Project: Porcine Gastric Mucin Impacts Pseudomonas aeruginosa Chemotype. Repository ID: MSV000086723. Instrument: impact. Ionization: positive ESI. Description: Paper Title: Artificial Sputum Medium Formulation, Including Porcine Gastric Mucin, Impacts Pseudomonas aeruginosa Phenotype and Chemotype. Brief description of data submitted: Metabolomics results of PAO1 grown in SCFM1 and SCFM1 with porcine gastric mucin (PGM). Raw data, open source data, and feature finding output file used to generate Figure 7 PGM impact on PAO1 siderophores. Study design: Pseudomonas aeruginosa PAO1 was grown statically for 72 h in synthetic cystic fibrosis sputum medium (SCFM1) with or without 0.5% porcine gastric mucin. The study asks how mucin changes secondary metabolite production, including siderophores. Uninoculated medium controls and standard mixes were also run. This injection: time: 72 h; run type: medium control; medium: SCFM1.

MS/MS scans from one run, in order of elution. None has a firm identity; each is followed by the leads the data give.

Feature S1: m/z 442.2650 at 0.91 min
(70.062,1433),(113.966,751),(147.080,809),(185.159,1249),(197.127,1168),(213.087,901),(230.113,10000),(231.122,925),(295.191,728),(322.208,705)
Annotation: Best ion formula, uncertain: C20H36N5O6+. Confidence 0.60.
Peak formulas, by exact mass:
  147.080 C10H11O+
  197.127 C10H17N2O2+
  230.113 C9H16N3O4+
  295.191 C18H23N4+

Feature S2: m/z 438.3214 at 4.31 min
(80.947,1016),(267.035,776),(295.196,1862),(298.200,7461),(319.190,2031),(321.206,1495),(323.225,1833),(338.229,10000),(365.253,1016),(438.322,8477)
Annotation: Formula candidates: C25H44NO5+ 0.40.

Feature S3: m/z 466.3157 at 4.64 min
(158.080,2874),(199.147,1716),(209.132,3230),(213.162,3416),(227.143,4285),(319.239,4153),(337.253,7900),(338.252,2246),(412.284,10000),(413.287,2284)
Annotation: Likely glycocholic acid, CC(CCC(=O)NCC(=O)O)C1CCC2C3C(O)CC4CC(O)CCC4(C)C3CC(O)C12C (C26H43NO6, [M+H]+).
